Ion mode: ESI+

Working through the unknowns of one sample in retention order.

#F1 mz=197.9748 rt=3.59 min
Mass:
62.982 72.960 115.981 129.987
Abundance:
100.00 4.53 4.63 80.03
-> Likely inorganic or metal-containing ion. A better scan would help confirm this.

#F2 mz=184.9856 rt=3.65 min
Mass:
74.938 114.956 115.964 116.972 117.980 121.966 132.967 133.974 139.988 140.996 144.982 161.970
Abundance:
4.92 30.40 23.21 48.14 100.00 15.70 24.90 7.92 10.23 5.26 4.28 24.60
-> Likely inorganic or metal-containing ion.

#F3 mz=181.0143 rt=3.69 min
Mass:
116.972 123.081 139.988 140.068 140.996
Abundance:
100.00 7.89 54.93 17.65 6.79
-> Likely inorganic or metal-containing ion.
